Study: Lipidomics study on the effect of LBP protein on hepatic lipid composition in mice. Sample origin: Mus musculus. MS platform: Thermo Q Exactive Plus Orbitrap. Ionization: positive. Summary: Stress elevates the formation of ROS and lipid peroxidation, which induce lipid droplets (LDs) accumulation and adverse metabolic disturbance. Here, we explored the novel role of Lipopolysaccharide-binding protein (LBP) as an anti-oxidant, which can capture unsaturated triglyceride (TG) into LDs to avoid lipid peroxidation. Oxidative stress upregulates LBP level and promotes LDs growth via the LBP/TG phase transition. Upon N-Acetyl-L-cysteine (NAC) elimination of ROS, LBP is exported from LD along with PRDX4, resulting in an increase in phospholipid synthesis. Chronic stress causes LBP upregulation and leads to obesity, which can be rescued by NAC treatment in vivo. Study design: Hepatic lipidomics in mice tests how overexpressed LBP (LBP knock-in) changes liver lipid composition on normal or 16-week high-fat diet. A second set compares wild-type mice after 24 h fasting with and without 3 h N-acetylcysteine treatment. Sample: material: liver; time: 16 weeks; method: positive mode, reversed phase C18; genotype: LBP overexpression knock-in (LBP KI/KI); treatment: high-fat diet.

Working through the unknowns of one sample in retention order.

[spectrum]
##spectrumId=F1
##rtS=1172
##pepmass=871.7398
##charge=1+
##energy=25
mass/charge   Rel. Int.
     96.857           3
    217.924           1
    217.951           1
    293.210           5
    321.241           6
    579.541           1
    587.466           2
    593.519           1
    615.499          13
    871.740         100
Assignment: The ion is C53H100NaO7+. This ion alone may not settle the call.

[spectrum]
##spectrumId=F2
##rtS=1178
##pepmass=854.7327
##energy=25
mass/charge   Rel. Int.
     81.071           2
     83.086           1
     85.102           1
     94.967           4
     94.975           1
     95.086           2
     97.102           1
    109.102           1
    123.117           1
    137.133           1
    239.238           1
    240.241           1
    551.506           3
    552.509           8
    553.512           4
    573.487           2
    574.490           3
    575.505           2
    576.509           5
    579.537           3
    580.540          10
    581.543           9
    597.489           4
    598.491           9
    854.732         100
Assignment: Tentative composition C53H98NaO6+. What was isolated is the M+1 isotope of that ion.

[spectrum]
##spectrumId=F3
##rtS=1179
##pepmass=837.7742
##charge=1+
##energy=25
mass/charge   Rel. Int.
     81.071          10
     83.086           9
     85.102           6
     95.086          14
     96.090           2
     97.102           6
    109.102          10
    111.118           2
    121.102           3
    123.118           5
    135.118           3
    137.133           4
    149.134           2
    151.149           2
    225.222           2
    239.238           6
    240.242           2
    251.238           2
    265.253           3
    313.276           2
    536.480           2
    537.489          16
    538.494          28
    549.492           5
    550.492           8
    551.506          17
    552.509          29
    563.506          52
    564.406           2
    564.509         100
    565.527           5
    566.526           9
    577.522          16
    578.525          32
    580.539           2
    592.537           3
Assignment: Tentative composition C52H102NO6+. What was isolated is the M+1 isotope of that ion.

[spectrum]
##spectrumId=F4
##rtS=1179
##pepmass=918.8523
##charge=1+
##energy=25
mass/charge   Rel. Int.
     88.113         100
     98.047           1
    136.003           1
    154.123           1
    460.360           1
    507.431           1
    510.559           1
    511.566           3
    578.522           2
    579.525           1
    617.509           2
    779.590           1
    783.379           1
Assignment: Tentative composition C58H112NO6+. Class: Glycerolipids. (p = 0.80)

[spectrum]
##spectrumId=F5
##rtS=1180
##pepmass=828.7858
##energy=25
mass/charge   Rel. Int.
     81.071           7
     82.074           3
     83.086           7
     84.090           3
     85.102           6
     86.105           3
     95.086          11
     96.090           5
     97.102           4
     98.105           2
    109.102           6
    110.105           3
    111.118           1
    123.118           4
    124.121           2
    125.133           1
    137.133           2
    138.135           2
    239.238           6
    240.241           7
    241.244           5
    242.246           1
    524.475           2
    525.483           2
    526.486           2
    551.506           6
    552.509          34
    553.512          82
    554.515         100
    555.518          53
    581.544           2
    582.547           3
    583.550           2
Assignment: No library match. No confident formula. By mass alone: 109.102 C8H13+, 95.086 C7H11+, 85.102 C6H13+, 83.086 C6H11+, 81.071 C6H9+.

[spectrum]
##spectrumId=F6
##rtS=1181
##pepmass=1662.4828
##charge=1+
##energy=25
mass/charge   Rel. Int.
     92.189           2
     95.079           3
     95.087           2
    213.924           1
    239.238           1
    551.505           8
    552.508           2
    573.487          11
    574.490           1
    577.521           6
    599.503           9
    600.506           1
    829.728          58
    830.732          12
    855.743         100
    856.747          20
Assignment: Tentative composition C106H197O12+. This ion alone may not settle the call. Some main peaks are unassigned, so the spectrum may be mixed.

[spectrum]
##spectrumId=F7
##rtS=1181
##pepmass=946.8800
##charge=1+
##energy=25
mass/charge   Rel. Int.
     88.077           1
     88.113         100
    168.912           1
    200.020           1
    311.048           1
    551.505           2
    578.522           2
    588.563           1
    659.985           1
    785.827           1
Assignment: Tentative composition C60H116NO6+. This scan alone may not settle the call. (p = 0.82)

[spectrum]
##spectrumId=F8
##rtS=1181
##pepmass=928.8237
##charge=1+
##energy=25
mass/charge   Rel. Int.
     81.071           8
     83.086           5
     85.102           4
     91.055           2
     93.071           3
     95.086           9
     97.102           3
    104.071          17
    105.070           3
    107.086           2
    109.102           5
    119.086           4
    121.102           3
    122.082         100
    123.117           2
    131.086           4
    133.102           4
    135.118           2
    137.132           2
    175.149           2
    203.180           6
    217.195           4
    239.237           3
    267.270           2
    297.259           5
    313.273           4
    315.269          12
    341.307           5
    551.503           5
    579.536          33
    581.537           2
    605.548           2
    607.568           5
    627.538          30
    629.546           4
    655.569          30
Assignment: Tentative composition C59H108NO6+. Class: Glycerolipids. What was isolated is the M+2 isotope of that ion. (p = 0.85)
